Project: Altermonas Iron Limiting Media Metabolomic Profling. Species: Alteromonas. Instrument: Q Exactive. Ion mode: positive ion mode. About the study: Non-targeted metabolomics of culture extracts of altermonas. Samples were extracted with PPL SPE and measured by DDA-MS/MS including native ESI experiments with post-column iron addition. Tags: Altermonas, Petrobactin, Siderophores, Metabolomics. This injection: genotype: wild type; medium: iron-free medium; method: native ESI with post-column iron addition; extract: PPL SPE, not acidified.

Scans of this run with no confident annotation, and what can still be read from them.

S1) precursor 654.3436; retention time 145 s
229.118 (I=100) C10H17N2O4+
155.082 (I=42) C7H11N2O2+
183.149 (I=39) C10H19N2O+
127.087 (I=34) C6H11N2O+
654.346 (I=19) C29H48N7O10+ precursor
286.140 (I=19) C12H20N3O5+
132.066 (I=16) C5H10NO3+
341.219 (I=13)
256.129 (I=11) C11H18N3O4+
408.225 (I=9)
426.235 (I=9)
496.277 (I=9) C23H38N5O7+
369.214 (I=7)
86.097 (I=6) C5H12N+
238.119 (I=6) C11H16N3O3+
398.241 (I=5)
171.076 (I=5) C7H11N2O3+
115.087 (I=4) C5H11N2O+
523.288 (I=4) C24H39N6O7+
240.171 (I=4) C12H22N3O2+
86.061 (I=4) C4H8NO+
Result: Ion C29H48N7O10+, likely [M+H]+ of C29H47N7O10; structure open. Likely class: Polypeptides. (p = 0.82)

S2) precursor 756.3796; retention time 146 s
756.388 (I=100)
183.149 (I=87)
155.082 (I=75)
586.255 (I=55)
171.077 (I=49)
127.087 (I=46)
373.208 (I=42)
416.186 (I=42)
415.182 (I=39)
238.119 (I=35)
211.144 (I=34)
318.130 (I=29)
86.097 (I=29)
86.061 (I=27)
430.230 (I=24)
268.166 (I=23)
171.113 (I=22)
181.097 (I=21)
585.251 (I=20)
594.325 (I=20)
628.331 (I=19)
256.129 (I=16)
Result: Small ions: 171.113 C8H15N2O2+, 171.077 C7H11N2O3+, 155.082 C7H11N2O2+, 127.087 C6H11N2O+, 86.097 C5H12N+, 86.061 C4H8NO+. Possible markers: 86.097 (leucine or isoleucine immonium). No formula scored well. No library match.

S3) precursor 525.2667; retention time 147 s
263.139 (I=100) C14H19N2O3+
169.134 (I=29) C9H17N2O+
254.150 (I=11) C12H20N3O3+
325.224 (I=10)
173.092 (I=9) C7H13N2O3+
155.082 (I=8) C7H11N2O2+
410.240 (I=8) C19H32N5O5+
369.213 (I=7) C17H29N4O5+
197.129 (I=6) C10H17N2O2+
353.219 (I=6)
382.245 (I=6)
226.155 (I=5) C11H20N3O2+
127.087 (I=4) C6H11N2O+
Result: Tentative composition C23H37N6O8+. This ion alone may not settle the call. (p = 0.61)

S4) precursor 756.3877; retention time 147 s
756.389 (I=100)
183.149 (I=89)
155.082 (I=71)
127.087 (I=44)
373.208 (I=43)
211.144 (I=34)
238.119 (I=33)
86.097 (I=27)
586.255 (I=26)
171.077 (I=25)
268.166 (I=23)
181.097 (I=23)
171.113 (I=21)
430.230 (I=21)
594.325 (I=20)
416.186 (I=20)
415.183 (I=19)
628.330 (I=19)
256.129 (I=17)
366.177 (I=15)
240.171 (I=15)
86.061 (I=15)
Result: Small ions: 171.113 C8H15N2O2+, 171.077 C7H11N2O3+, 155.082 C7H11N2O2+, 127.087 C6H11N2O+, 86.097 C5H12N+, 86.061 C4H8NO+. Possible markers: 86.097 (leucine or isoleucine immonium). Tentative formulas, best first: C43H54N3O9+ 0.21. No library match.

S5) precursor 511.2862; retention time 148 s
183.149 (I=100) C10H19N2O+
311.208 (I=48)
226.119 (I=43) C10H16N3O3+
396.225 (I=27) C18H30N5O5+
213.124 (I=26) C10H17N2O3+
368.230 (I=23) C17H30N5O4+
173.092 (I=21) C7H13N2O3+
339.203 (I=21) C16H27N4O4+
383.229 (I=17) C18H31N4O5+
214.127 (I=15)
116.071 (I=15) C5H10NO2+
155.082 (I=14) C7H11N2O2+
211.144 (I=11) C11H19N2O2+
511.288 (I=11) C23H39N6O7+ precursor
268.166 (I=10) C13H22N3O3+
240.171 (I=9) C12H22N3O2+
127.087 (I=9) C6H11N2O+
86.097 (I=8) C5H12N+
172.108 (I=7) C7H14N3O2+
378.214 (I=6) C18H28N5O4+
115.087 (I=5) C5H11N2O+
197.129 (I=5) C10H17N2O2+
Result: Ion C23H39N6O7+, likely [M+H]+ of C23H38N6O7; structure open. Likely class: Polypeptides. This scan alone may not settle the call. (p = 0.85)

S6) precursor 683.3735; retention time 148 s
683.373 (I=100) C30H51N8O10+ precursor
155.082 (I=67) C7H11N2O2+
169.134 (I=50) C9H17N2O+
272.161 (I=49) C12H22N3O4+
127.087 (I=45) C6H11N2O+
238.119 (I=37) C11H16N3O3+
527.283 (I=33) C23H39N6O8+
197.129 (I=32) C10H17N2O2+
254.150 (I=28) C12H20N3O3+
329.182 (I=24)
181.097 (I=19) C9H13N2O2+
256.129 (I=18) C11H18N3O4+
171.113 (I=15) C8H15N2O2+
412.220 (I=15)
608.341 (I=14) C28H46N7O8+ (loss of C2H5NO2)
337.187 (I=14)
226.155 (I=14) C11H20N3O2+
394.209 (I=11)
384.225 (I=10) C17H30N5O5+
199.108 (I=10) C9H15N2O3+
509.272 (I=9) C23H37N6O7+
181.133 (I=9) C10H17N2O+
Result: Ion C30H51N8O10+, likely [M+H]+ of C30H50N8O10; structure open. (p = 0.85).
Candidates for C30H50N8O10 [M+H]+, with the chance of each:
CC(C)C(N)C(=O)NCC(=O)N1CCCC1C(=O)NC(C(=O)NCC(=O)N1CCCC1C(=O)NC(C(=O)NCC(=O)O)C(C)C)C(C)O (in silico): 0.18
none of these: 0.82

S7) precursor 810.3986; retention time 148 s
454.230 (I=100)
187.108 (I=66) C8H15N2O3+
155.082 (I=53) C7H11N2O2+
127.087 (I=49) C6H11N2O+
810.400 (I=41) C35H56N9O13+ precursor
357.177 (I=37)
143.118 (I=35) C7H15N2O+
171.077 (I=31) C7H11N2O3+
511.252 (I=29)
86.097 (I=24) C5H12N+
268.129 (I=24) C12H18N3O4+
86.061 (I=20) C4H8NO+
640.294 (I=16) C27H42N7O11+
244.129 (I=15) C10H18N3O4+
266.114 (I=12) C12H16N3O4+
211.108 (I=12) C10H15N2O3+
171.113 (I=11) C8H15N2O2+
325.151 (I=11)
470.225 (I=10)
143.082 (I=9) C6H11N2O2+
624.300 (I=9)
142.050 (I=8) C6H8NO3+
Result: Tentative composition C35H56N9O13+. (p = 0.56)

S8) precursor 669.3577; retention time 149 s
669.357 (I=100) C29H49N8O10+ precursor
155.082 (I=81) C7H11N2O2+
286.176 (I=79) C13H24N3O4+
183.149 (I=75) C10H19N2O+
127.087 (I=43) C6H11N2O+
238.119 (I=39) C11H16N3O3+
211.144 (I=38) C11H19N2O2+
343.198 (I=34)
541.299 (I=32) C24H41N6O8+
181.097 (I=26) C9H13N2O2+
594.325 (I=26) C27H44N7O8+ (loss of C2H5NO2)
268.166 (I=26) C13H22N3O3+
86.097 (I=26) C5H12N+
366.177 (I=25)
171.113 (I=23) C8H15N2O2+
384.188 (I=20)
256.129 (I=19) C11H18N3O4+
240.171 (I=17) C12H22N3O2+
199.108 (I=14) C9H15N2O3+
189.124 (I=13) C8H17N2O3+
576.314 (I=13) C27H42N7O7+ (loss of C2H7NO3)
309.156 (I=11)
Result: Ion C29H49N8O10+, likely [M+H]+ of C29H48N8O10; structure open. Likely class: Polypeptides. (p = 0.83).
Candidates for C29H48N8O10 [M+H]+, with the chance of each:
CC(C)CC(NC(=O)C1CCCN1C(=O)CNC(=O)C(NC(=O)C1CCCN1C(=O)CNC(=O)C(C)N)C(C)O)C(=O)NCC(=O)O (in silico): 0.11
none of these: 0.89

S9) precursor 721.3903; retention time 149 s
721.388 (I=100) C33H53N8O10+ precursor
187.108 (I=89) C8H15N2O3+
127.087 (I=81) C6H11N2O+
454.230 (I=81) C20H32N5O7+
155.082 (I=61) C7H11N2O2+
511.251 (I=49) C22H35N6O8+
357.177 (I=46)
183.149 (I=32) C10H19N2O+
268.129 (I=22) C12H18N3O4+
86.061 (I=18) C4H8NO+
325.151 (I=17)
171.076 (I=17) C7H11N2O3+
181.097 (I=16) C9H13N2O2+
244.129 (I=15) C10H18N3O4+
535.289 (I=11) C25H39N6O7+
268.165 (I=10) C13H22N3O3+
365.219 (I=9)
86.097 (I=8) C5H12N+
250.119 (I=8) C12H16N3O3+
211.108 (I=8) C10H15N2O3+
634.320 (I=8) C29H44N7O9+ (loss of C4H9NO)
211.144 (I=6) C11H19N2O2+
Result: Ion C33H53N8O10+, likely [M+H]+ of C33H52N8O10; structure open. Likely class: Polypeptides. (p = 0.74).
Candidates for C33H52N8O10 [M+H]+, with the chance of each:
CC(C)CC(NC(=O)C1CCCN1)C(=O)NCC(=O)N1CCCC1C(=O)N1CC(O)CC1C(=O)NCC(=O)N1CCCC1C(=O)NC(C)C(=O)O (in silico): 0.12
CCC(C)C(NC(=O)C1CCCN1)C(=O)NCC(=O)N1CCCC1C(=O)N1CC(O)CC1C(=O)NCC(=O)N1CCCC1C(=O)NC(C)C(=O)O (in silico): 0.03
none of these: 0.85

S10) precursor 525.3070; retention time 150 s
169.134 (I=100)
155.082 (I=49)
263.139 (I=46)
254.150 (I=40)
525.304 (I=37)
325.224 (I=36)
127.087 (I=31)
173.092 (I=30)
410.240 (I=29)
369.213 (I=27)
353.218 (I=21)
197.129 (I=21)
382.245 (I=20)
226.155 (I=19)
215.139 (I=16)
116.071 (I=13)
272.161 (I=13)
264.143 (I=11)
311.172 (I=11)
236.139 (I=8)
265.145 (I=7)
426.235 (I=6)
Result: Small ions: 173.092 C7H13N2O3+, 169.134 C9H17N2O+, 155.082 C7H11N2O2+, 127.087 C6H11N2O+, 116.071 C5H10NO2+. No formula scored well. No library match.

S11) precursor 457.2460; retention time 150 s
261.123 (I=100) C14H17N2O3+
197.129 (I=39) C10H17N2O2+
136.076 (I=19) C8H10NO+
107.049 (I=7) C7H7O+
233.128 (I=6) C13H17N2O2+
155.082 (I=6) C7H11N2O2+
Result: [M+H]+ of C24H32N4O5; a weak lead is Mabetailiamide, CC(C)C1NC(=O)C2CCCN2C(=O)C(Cc2ccc(O)cc2)NC(=O)C2CCCN2C1=O or something close to it. Likely class: Carboxylic acids and derivatives. (p = 0.59).
Candidates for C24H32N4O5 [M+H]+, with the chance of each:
Mabetailiamide, CC(C)C1NC(=O)C2CCCN2C(=O)C(Cc2ccc(O)cc2)NC(=O)C2CCCN2C1=O: 0.59
none of these: 0.41

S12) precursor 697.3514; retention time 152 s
286.140 (I=100) C12H20N3O5+
171.076 (I=61) C7H11N2O3+
116.071 (I=41) C5H10NO2+
173.092 (I=31) C7H13N2O3+
86.061 (I=24) C4H8NO+
188.103 (I=22) C7H14N3O3+
143.082 (I=18) C6H11N2O2+
412.219 (I=14)
384.224 (I=13)
569.293 (I=13) C25H41N6O9+
256.166 (I=7) C12H22N3O3+
299.135 (I=7)
284.160 (I=6) C13H22N3O4+
86.097 (I=6) C5H12N+
Result: [M+H]+ of C30H48N8O11; a weak lead is CC(C)CC(NC(=O)CNC(=O)C1CC(O)CN1C(=O)C(C)NC(=O)CN)C(=O)N1CC(O)CC1C(=O)NCC(=O)N1CCCC1C(=O)O or something close to it. (p = 0.51).
Candidates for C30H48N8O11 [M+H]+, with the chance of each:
CC(C)CC(NC(=O)CNC(=O)C1CC(O)CN1C(=O)C(C)NC(=O)CN)C(=O)N1CC(O)CC1C(=O)NCC(=O)N1CCCC1C(=O)O: 0.11
none of these: 0.89

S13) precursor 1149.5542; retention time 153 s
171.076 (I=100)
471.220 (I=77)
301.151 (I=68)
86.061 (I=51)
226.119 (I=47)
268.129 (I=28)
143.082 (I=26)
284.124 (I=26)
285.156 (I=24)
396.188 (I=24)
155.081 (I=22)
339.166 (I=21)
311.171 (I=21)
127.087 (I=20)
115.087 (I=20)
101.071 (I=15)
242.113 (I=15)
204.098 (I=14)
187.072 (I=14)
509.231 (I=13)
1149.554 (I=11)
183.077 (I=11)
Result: Small ions: 171.076 C7H11N2O3+, 155.081 C7H11N2O2+, 143.082 C6H11N2O2+, 127.087 C6H11N2O+, 115.087 C5H11N2O+, 101.071 C4H9N2O+, 86.061 C4H8NO+. No formula scored well. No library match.

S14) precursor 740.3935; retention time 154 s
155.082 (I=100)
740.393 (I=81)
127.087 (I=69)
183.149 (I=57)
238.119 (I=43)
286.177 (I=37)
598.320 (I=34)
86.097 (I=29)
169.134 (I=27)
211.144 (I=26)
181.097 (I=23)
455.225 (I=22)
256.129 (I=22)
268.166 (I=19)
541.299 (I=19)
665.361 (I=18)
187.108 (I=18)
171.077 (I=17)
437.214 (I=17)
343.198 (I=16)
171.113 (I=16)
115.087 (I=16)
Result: Precursor loses C2H5NO2 to 665.361. Small ions: 171.113 C8H15N2O2+, 171.077 C7H11N2O3+, 169.134 C9H17N2O+, 155.082 C7H11N2O2+, 127.087 C6H11N2O+, 115.087 C5H11N2O+, 86.097 C5H12N+. Possible markers: 86.097 (leucine or isoleucine immonium). No formula scored well. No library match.

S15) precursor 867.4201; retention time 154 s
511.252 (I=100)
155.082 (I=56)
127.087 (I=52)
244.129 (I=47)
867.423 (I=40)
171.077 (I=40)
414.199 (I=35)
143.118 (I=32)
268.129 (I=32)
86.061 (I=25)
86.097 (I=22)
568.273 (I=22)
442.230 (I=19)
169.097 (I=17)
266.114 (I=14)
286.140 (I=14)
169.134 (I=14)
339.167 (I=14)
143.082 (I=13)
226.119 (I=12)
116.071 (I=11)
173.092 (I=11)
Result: Small ions: 173.092 C7H13N2O3+, 171.077 C7H11N2O3+, 169.134 C9H17N2O+, 169.097 C8H13N2O2+, 155.082 C7H11N2O2+, 143.118 C7H15N2O+, 143.082 C6H11N2O2+, 127.087 C6H11N2O+, 116.071 C5H10NO2+, 86.097 C5H12N+, 86.061 C4H8NO+. Possible markers: 86.097 (leucine or isoleucine immonium). No formula scored well. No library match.

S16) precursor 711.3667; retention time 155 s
169.134 (I=100) C9H17N2O+
155.082 (I=76) C7H11N2O2+
272.160 (I=47) C12H22N3O4+
127.087 (I=47) C6H11N2O+
329.182 (I=40)
254.150 (I=36) C12H20N3O3+
337.187 (I=33)
197.129 (I=31) C10H17N2O2+
266.114 (I=23) C12H16N3O4+
226.155 (I=23) C11H20N3O2+
711.367 (I=23) C31H51N8O11+ precursor
422.204 (I=20)
525.303 (I=12)
365.182 (I=11)
496.762 (I=11)
440.214 (I=10)
187.071 (I=10) C7H11N2O4+
116.071 (I=9) C5H10NO2+
355.198 (I=9)
175.108 (I=8) C7H15N2O3+
636.336 (I=8) C29H46N7O9+ (loss of C2H5NO2)
284.124 (I=7) C12H18N3O5+
Result: Ion C31H51N8O11+, likely [M+H]+ of C31H50N8O11; structure open. (p = 0.79)

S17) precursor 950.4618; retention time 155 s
171.077 (I=100) C7H11N2O3+
155.082 (I=92) C7H11N2O2+
173.092 (I=77) C7H13N2O3+
127.087 (I=75) C6H11N2O+
950.462 (I=68) C41H64N11O15+ precursor
86.061 (I=65) C4H8NO+
608.305 (I=48)
268.129 (I=42) C12H18N3O4+
169.134 (I=41) C9H17N2O+
116.071 (I=38) C5H10NO2+
286.140 (I=37) C12H20N3O5+
511.252 (I=31)
143.082 (I=30) C6H11N2O2+
226.119 (I=28) C10H16N3O3+
129.102 (I=27) C6H13N2O+
169.097 (I=26) C8H13N2O2+
822.399 (I=25)
311.171 (I=23)
227.103 (I=21) C10H15N2O4+
284.123 (I=21) C10H16N6O4+•
341.182 (I=20)
665.326 (I=18)
Result: Tentative composition C41H64N11O15+. This ion alone may not settle the call. (p = 0.56)

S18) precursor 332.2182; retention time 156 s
173.129 (I=100) C8H17N2O2+
86.097 (I=29) C5H12N+
201.123 (I=18) C9H17N2O3+
128.107 (I=8) C7H14NO+
87.056 (I=7) C3H7N2O+
132.102 (I=4) C6H14NO2+
Result: [M+H]+ of C15H29N3O5; a weak lead is Ser-Ile-Leu, CCC(C)C(NC(=O)C(N)CO)C(=O)NC(CC(C)C)C(=O)O or something close to it. (p = 0.51).
Candidates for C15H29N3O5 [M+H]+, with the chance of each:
Ser-Ile-Ile, CCC(C)C(NC(=O)C(NC(=O)C(N)CO)C(C)CC)C(=O)O: 0.16
Ser-Ile-Leu, CCC(C)C(NC(=O)C(N)CO)C(=O)NC(CC(C)C)C(=O)O: 0.10
Ser-Leu-Leu, CC(C)CC(NC(=O)C(CC(C)C)NC(=O)C(N)CO)C(=O)O: 0.04
Ser-Leu-Ile, CCC(C)C(NC(=O)C(CC(C)C)NC(=O)C(N)CO)C(=O)O: 0.04
none of these: 0.66

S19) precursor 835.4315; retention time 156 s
454.230 (I=100)
835.431 (I=90) C37H59N10O12+ precursor
127.087 (I=85) C6H11N2O+
155.082 (I=78) C7H11N2O2+
187.108 (I=63) C8H15N2O3+
183.149 (I=53) C10H19N2O+
511.252 (I=39)
357.177 (I=33)
553.299 (I=32)
171.077 (I=31) C7H11N2O3+
212.103 (I=26) C9H14N3O3+
268.130 (I=26) C12H18N3O4+
86.061 (I=20) C4H8NO+
325.151 (I=14)
244.129 (I=14) C10H18N3O4+
286.177 (I=12) C13H24N3O4+
115.087 (I=11) C5H11N2O+
353.219 (I=11)
456.246 (I=11)
211.108 (I=11) C10H15N2O3+
208.108 (I=11) C10H14N3O2+
226.119 (I=11) C10H16N3O3+
Result: Tentative composition C37H59N10O12+. (p = 0.67)

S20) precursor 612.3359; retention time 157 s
442.230 (I=100) C19H32N5O7+
169.134 (I=46) C9H17N2O+
272.160 (I=38) C12H22N3O4+
171.076 (I=30) C7H11N2O3+
339.203 (I=29)
197.129 (I=22) C10H17N2O2+
367.198 (I=22)
155.082 (I=16) C7H11N2O2+
86.061 (I=12) C4H8NO+
268.129 (I=11) C12H18N3O4+
127.087 (I=8) C6H11N2O+
143.082 (I=7) C6H11N2O2+
229.155 (I=7) C11H21N2O3+
254.150 (I=6) C12H20N3O3+
612.336 (I=6) C27H46N7O9+ precursor
329.182 (I=5)
226.155 (I=5) C11H20N3O2+
143.118 (I=4) C7H15N2O+
175.108 (I=4) C7H15N2O3+
Result: Ion C27H46N7O9+, likely [M+H]+ of C27H45N7O9; structure open. Likely class: Polypeptides. This scan alone may not settle the call. (p = 0.84)

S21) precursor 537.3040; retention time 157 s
155.081 (I=100) C7H11N2O2+
183.149 (I=94) C10H19N2O+
537.303 (I=91) C25H41N6O7+ precursor
337.223 (I=49)
422.240 (I=33) C20H32N5O5+
127.087 (I=33) C6H11N2O+
173.092 (I=31) C7H13N2O3+
365.218 (I=27) C18H29N4O4+
252.134 (I=23) C12H18N3O3+
136.076 (I=21) C8H10NO+
383.229 (I=21) C18H31N4O5+
211.144 (I=17) C11H19N2O2+
394.245 (I=17) C19H32N5O4+
240.171 (I=15) C12H22N3O2+
268.166 (I=14) C13H22N3O3+
116.071 (I=13) C5H10NO2+
86.097 (I=12) C5H12N+
440.250 (I=8) C20H34N5O6+ (loss of C5H7NO)
250.155 (I=7) C13H20N3O2+
325.187 (I=7) C15H25N4O4+
296.163 (I=6)
212.103 (I=6) C9H14N3O3+
Result: [M+H]+ of C25H40N6O7; a weak lead is CCC(C)C(NC(=O)C1CCCN1C(=O)CNC(=O)C1CCCN1)C(=O)NCC(=O)N1CCCC1C(=O)O or something close to it. Likely class: Polypeptides. (p = 0.52).
Candidates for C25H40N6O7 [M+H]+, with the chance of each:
CCC(C)C(NC(=O)C1CCCN1C(=O)CNC(=O)C1CCCN1)C(=O)NCC(=O)N1CCCC1C(=O)O: 0.29
CC(C)CC(NC(=O)C1CCCN1C(=O)CNC(=O)C1CCCN1)C(=O)NCC(=O)N1CCCC1C(=O)O (in silico): 0.07
none of these: 0.64

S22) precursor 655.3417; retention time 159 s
286.140 (I=100) C12H20N3O5+
116.071 (I=37) C5H10NO2+
171.077 (I=27) C7H11N2O3+
173.092 (I=27) C7H13N2O3+
342.214 (I=14)
86.061 (I=12) C4H8NO+
197.129 (I=11) C10H17N2O2+
143.082 (I=10) C6H11N2O2+
169.134 (I=9) C9H17N2O+
370.209 (I=9) C16H28N5O5+
257.125 (I=8) C10H17N4O4+
268.166 (I=7) C13H22N3O3+
86.097 (I=7) C5H12N+
155.082 (I=6) C7H11N2O2+
129.066 (I=5) C5H9N2O2+
325.187 (I=5)
Result: Ion C28H47N8O10+, likely [M+H]+ of C28H46N8O10; structure open. (p = 0.86)
